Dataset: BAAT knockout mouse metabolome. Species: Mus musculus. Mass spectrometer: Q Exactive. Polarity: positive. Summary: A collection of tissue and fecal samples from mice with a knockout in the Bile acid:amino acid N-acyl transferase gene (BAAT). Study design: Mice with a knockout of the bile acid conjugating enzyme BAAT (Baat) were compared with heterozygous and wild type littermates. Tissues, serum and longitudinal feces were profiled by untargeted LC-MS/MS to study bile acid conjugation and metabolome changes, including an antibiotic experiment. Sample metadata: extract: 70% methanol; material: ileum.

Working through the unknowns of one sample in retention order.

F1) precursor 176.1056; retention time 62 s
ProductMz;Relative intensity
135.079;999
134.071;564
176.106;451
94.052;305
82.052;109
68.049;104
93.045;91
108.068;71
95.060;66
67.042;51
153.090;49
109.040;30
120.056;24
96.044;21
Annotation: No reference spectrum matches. No formula scored well. Low-mass fragments fit 134.071 C7H8N3+, 68.049 C4H6N+.

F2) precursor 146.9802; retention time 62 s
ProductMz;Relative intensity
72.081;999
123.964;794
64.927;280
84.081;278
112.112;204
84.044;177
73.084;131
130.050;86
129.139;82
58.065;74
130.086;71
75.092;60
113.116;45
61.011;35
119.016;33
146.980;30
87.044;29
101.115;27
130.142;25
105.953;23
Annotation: Reads as inorganic or metal-containing ion. A better scan would help confirm this.

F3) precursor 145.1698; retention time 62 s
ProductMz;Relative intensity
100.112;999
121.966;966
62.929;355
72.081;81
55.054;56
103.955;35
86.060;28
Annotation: C8H21N2+; most likely C8H20N2 as [M+H]+. No structure assigned. Some main peaks are unassigned, so the spectrum may be mixed.

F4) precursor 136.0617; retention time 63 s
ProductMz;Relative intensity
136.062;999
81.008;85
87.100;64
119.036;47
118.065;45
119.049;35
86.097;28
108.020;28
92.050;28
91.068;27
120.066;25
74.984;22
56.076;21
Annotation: Composition C5H6N5+; not identified further.

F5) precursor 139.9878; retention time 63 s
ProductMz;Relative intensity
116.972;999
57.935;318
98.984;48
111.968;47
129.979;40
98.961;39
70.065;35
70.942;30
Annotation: Reads as inorganic or metal-containing ion.

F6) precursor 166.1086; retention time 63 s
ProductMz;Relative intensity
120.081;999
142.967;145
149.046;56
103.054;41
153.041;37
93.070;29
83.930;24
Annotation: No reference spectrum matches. No formula scored well. Low-mass fragments fit 120.081 C8H10N+. Often a marker: 120.081 (phenylalanine immonium); isomers are possible.

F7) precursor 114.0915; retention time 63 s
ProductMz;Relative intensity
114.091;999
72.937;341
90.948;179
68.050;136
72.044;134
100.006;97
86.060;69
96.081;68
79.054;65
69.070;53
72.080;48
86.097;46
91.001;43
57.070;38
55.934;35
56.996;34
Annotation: Best ion formula, uncertain: C6H12NO+.

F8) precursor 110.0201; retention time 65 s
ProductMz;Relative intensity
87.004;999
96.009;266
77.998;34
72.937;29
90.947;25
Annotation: Likely magnesium adduct ion: MgC2H4N3O+.
